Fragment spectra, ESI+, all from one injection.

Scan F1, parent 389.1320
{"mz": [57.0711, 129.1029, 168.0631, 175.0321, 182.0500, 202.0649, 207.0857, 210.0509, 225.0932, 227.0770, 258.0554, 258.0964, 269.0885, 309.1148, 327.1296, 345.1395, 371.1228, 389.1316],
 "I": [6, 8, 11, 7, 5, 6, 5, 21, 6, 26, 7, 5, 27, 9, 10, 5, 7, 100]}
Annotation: Likely formula C17H22N2O7 ([M+Na]+, ion C17H22N2NaO7+). A better scan would help confirm this. Confidence 0.75. Retention 6.7 min.
Structure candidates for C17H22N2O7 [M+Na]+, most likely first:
- O=CC(NC(Cc1c[nH]c2ccccc12)C(=O)O)C(O)C(O)C(O)CO (in silico) 9%
- O=C(O)C(CC1=C2C=CC=CC2N=C1)NCC1(O)OCC(O)C(O)C1O 7%
- other 84%
Peaks:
- 57.0711 = C4H9+
- 129.1029 = C6H13N2O+
- 168.0631 = C6H11NNaO3+
- 175.0321 = C3H8N2NaO5+
- 202.0649 = C15H8N+
- 207.0857 = C8H15O6+
- 210.0509 = C11H9NNaO2+
- 269.0885 = C13H14N2NaO3+
- 327.1296 = C16H20N2NaO4+ loss of CH2O3
- 345.1395 = C16H22N2NaO5+ loss of CO2
- 371.1228 = C17H20N2NaO6+ loss of H2O
- 389.1316 = C17H22N2NaO7+ (precursor)

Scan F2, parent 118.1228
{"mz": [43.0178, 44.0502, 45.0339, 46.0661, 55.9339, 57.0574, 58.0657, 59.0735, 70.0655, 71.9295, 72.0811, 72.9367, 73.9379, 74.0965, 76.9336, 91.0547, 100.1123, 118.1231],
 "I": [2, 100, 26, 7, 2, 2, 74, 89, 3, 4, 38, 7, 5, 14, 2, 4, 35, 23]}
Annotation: Likely N,N-Diethylethanolamine, CCN(CC)CCO (C6H15NO, [M+H]+). Class: Organonitrogen compounds. Confidence 0.80. Retention 6.8 min.
Structure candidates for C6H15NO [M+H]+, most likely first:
- N,N-Diethylethanolamine, CCN(CC)CCO 80%
- other 20%
Peaks:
- 44.0502 = C2H6N+ loss of C4H10O
- 45.0339 = C2H5O+ loss of C4H11N
- 46.0661 = C2H8N+ loss of C4H8O
- 58.0657 = C3H8N+ loss of C3H8O
- 72.0811 = C4H10N+ loss of C2H6O
- 74.0965 = C4H12N+ loss of C2H4O
- 100.1123 = C6H14N+ loss of H2O
- 118.1231 = C6H16NO+ (precursor)

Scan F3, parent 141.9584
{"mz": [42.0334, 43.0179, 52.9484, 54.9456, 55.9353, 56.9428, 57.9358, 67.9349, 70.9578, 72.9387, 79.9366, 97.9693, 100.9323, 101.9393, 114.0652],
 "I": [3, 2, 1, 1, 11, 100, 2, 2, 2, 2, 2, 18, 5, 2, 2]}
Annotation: Reads as inorganic or metal-containing ion. Confidence 0.80. Retention 7.2 min.

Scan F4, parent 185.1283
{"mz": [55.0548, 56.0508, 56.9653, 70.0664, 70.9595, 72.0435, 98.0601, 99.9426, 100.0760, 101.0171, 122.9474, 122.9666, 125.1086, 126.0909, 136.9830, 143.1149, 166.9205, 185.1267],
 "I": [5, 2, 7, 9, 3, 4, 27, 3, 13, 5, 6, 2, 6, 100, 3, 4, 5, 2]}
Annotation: Likely N-[3-(2-oxopyrrolidin-1-yl)propyl]acetamide, CC(=O)NCCCN1CCCC1=O (C9H16N2O2, [M+H]+). Class: Pyrrolidines. Confidence 0.76. Retention 7.2 min.
Structure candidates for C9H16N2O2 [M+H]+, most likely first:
- N-[3-(2-oxopyrrolidin-1-yl)propyl]acetamide, CC(=O)NCCCN1CCCC1=O 76%
- other 24%
Peaks:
- 55.0548 = C4H7+
- 70.0664 = C4H8N+ pyrrolinium (proline/pyrrolidine immonium)
- 72.0435 = C3H6NO+
- 98.0601 = C5H8NO+ loss of C4H9NO
- 100.0760 = C5H10NO+ loss of C4H7NO
- 126.0909 = C7H12NO+ loss of C2H5NO
- 185.1267 = C9H17N2O2+ (precursor)

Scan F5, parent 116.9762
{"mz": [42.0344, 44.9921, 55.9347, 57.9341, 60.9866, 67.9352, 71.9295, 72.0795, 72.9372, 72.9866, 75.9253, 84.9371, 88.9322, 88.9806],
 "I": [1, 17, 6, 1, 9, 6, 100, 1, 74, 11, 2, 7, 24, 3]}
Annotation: Reads as inorganic or metal-containing ion. Confidence 0.80. Retention 7.2 min.

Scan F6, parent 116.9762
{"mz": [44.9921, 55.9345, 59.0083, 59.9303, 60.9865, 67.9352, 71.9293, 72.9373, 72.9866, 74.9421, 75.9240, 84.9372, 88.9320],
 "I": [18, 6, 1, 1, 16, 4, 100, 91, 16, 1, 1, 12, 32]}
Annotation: Reads as inorganic or metal-containing ion. Confidence 0.80. Retention 7.8 min.

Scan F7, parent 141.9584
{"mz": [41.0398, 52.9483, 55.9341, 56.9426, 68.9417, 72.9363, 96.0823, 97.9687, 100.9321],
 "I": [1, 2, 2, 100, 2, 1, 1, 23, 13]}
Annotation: Reads as inorganic or metal-containing ion. Confidence 0.80. Retention 7.7 min.

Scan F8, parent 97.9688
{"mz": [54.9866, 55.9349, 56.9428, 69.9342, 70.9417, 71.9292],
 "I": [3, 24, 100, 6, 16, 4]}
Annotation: Reads as inorganic or metal-containing ion. Confidence 0.80. Retention 6.7 min.

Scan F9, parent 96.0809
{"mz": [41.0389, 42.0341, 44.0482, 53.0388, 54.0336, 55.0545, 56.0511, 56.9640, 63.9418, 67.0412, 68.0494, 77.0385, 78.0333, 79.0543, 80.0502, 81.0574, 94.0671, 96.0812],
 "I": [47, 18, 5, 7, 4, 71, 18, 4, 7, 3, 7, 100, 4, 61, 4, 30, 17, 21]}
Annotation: Composition C6H10N+; not identified further. Confidence 0.99. Retention 7.5 min.
Peaks:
- 41.0389 = C3H5+ loss of C3H5N
- 42.0341 = C2H4N+ loss of C4H6
- 44.0482 = C2H6N+ loss of C4H4
- 53.0388 = C4H5+ loss of C2H5N
- 54.0336 = C3H4N+ loss of C3H6
- 55.0545 = C4H7+ loss of C2H3N
- 68.0494 = C4H6N+ loss of C2H4
- 79.0543 = C6H7+ loss of NH3
- 80.0502 = C5H6N+ loss of CH4
- 96.0812 = C6H10N+ (precursor)

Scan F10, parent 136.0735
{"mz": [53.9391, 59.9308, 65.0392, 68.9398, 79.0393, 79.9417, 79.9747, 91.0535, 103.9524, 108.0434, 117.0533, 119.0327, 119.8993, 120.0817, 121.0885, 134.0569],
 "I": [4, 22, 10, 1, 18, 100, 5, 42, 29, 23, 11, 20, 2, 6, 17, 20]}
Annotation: Low-mass fragments fit 79.0393 C2H7O3+. No confident formula. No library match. Retention 7.5 min.

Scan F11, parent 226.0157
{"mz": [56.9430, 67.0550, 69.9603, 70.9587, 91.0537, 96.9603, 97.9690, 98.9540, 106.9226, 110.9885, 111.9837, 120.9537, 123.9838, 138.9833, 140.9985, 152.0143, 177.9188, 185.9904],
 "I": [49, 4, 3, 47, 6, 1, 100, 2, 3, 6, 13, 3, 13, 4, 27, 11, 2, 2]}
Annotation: Reads as inorganic or metal-containing ion. Confidence 0.80. Retention 6.8 min.

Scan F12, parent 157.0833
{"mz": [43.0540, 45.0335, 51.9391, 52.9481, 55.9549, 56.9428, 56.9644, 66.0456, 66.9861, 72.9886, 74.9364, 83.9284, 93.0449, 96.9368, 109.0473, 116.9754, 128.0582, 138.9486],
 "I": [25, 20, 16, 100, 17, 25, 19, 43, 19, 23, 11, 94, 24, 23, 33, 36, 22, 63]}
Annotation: Reads as inorganic or metal-containing ion. A better scan would help confirm this. Confidence 0.78. Retention 7.7 min.

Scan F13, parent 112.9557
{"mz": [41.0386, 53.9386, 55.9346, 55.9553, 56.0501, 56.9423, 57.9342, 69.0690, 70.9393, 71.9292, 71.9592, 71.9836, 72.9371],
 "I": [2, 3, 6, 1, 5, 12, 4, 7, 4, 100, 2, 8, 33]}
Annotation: Reads as inorganic or metal-containing ion. Confidence 0.80. Retention 7.0 min.

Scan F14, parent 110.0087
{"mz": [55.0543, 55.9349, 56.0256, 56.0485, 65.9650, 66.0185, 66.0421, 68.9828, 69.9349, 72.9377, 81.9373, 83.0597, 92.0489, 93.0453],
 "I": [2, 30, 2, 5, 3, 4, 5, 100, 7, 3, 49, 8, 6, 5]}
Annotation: Reads as inorganic or metal-containing ion. Confidence 0.80. Retention 7.7 min.

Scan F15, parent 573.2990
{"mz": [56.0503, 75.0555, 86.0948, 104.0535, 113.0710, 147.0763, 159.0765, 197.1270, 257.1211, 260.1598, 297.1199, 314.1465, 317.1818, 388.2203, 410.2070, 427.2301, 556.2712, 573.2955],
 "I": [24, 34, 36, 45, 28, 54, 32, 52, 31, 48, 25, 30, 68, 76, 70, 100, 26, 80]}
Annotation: Likely formula C23H40N8O9 ([M+H]+, ion C23H41N8O9+). Class: Polypeptides. A better scan would help confirm this. Confidence 0.88. Retention 6.8 min.
Peaks:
- 56.0503 = C3H6N+
- 75.0555 = C2H7N2O+
- 113.0710 = C5H9N2O+
- 147.0763 = C5H11N2O3+
- 159.0765 = C6H11N2O3+
- 556.2712 = C23H38N7O9+ loss of NH3
- 573.2955 = C23H41N8O9+ (precursor)

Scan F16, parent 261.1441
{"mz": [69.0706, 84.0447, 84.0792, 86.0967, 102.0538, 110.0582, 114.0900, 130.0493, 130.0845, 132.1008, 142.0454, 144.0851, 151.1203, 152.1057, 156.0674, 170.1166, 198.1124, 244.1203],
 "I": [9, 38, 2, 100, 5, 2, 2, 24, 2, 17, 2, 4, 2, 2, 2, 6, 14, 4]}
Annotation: [M+H]+ of C11H20N2O5; a weak lead is 2-[[(4S)-4-amino-4-carboxybutanoyl]amino]hexanoic acid, CCCCC(NC(=O)CCC(N)C(=O)O)C(=O)O or something close to it. Class: Carboxylic acids and derivatives. Confidence 0.51. Retention 7.3 min.
Structure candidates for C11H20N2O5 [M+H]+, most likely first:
- gamma-Glutamylleucine, CC(C)CC(NC(=O)CCC(N)C(=O)O)C(=O)O 30%
- gamma-Glu-Ile, CCC(C)C(NC(=O)CCC(N)C(=O)O)C(=O)O 15%
- 2-[[(4S)-4-amino-4-carboxybutanoyl]amino]hexanoic acid, CCCCC(NC(=O)CCC(N)C(=O)O)C(=O)O 8%
- other 47%
Peaks:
- 69.0706 = C5H9+
- 84.0447 = C4H6NO+
- 86.0967 = C5H12N+
- 102.0538 = C4H8NO2+
- 130.0493 = C5H8NO3+
- 132.1008 = C6H14NO2+
- 170.1166 = C9H16NO2+ loss of C2H5NO3
- 198.1124 = C10H16NO3+ loss of CH5NO2

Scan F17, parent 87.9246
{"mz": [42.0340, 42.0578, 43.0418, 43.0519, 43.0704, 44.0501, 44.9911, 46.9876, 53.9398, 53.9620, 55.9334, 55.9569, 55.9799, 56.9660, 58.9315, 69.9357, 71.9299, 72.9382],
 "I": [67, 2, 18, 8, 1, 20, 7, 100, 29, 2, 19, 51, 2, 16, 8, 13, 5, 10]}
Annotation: Reads as inorganic or metal-containing ion. Confidence 0.80. Retention 7.3 min.

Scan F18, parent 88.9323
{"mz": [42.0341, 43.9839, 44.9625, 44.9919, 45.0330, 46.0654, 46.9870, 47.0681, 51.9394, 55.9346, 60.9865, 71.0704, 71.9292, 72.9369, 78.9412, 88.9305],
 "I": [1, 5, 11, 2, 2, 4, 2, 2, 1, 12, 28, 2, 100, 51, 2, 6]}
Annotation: Reads as inorganic or metal-containing ion. Confidence 0.80. Retention 6.8 min.

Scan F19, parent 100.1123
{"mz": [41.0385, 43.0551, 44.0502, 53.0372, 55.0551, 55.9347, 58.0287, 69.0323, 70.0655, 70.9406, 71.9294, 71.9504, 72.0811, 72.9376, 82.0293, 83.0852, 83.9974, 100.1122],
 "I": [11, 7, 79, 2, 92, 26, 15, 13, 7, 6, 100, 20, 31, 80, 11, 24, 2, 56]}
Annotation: Likely formula C6H13N ([M+H]+, ion C6H14N+). Retention 7.7 min.

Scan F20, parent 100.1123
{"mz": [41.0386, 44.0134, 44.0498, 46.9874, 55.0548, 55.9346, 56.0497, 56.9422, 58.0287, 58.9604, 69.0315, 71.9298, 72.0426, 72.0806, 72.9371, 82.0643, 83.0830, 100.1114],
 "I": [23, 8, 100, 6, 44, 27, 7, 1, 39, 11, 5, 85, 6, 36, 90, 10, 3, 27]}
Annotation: Likely formula C6H13N ([M+H]+, ion C6H14N+). Retention 7.0 min.

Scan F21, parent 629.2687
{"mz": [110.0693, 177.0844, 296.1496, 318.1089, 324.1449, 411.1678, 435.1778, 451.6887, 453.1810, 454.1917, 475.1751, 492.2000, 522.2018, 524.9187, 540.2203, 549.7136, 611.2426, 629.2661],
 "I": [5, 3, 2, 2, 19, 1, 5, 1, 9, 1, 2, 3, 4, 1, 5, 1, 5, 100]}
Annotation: Likely formula C28H36N8O9 ([M+H]+, ion C28H37N8O9+). Class: Polypeptides. A better scan would help confirm this. Confidence 0.87. Retention 6.8 min.
Structure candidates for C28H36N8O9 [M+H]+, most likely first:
- CC(NC(=O)C(CO)NC(=O)C(CCC(=O)O)NC(=O)C(Cc1c[nH]c2ccccc12)NC(=O)C(N)Cc1cnc[nH]1)C(=O)O (in silico) 18%
- other 82%
Peaks:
- 453.1810 = C17H25N8O7+
- 454.1917 = C19H28N5O8+
- 522.2018 = C26H28N5O7+
- 540.2203 = C25H30N7O7+ loss of C3H7NO2
- 629.2661 = C28H37N8O9+ (precursor)

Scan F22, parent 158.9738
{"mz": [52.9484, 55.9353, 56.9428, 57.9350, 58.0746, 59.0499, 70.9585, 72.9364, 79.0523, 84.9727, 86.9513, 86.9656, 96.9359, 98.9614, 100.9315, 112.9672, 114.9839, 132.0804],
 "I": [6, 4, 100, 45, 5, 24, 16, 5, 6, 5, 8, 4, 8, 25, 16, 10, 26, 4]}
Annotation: Reads as inorganic or metal-containing ion. Confidence 0.80. Retention 7.0 min.

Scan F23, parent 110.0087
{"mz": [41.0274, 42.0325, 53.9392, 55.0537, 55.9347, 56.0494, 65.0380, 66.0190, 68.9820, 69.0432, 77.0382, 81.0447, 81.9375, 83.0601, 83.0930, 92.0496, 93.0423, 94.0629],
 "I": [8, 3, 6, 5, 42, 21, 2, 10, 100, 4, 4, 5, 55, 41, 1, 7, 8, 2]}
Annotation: Reads as inorganic or metal-containing ion. Confidence 0.80. Retention 6.9 min.

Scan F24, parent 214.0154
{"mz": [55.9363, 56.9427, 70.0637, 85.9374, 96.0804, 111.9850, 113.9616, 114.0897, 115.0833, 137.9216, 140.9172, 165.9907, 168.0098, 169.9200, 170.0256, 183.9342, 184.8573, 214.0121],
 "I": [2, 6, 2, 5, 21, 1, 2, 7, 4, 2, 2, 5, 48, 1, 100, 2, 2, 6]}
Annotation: Losses from the precursor: CO2 to 170.0256, CH2O2 to 168.0098. Tentative formulas, best first: C8H8NO4S+ 0.28. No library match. Retention 7.6 min.

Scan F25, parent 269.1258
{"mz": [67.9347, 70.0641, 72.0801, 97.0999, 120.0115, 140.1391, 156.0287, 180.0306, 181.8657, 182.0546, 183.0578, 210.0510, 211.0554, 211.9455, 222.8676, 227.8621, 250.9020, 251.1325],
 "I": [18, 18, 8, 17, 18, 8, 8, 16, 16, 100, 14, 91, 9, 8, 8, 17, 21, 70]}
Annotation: Best ion formula, uncertain: C14H18N2NaO2+. Some main peaks are unassigned, so the spectrum may be mixed. Retention 7.5 min.

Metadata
Organism or sample type: Homo sapiens
Acquired on: 6545 Q-TOF LC/MS
Study design: The study tests how chromatographic conditions affect compound identification in untargeted metabolomics of human samples. HILIC and reversed-phase LC were compared while varying injection volume, sample dilution, gradient length and iterative acquisition.
Study: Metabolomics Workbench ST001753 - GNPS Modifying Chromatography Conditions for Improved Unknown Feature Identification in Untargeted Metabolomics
Keywords: GNPS
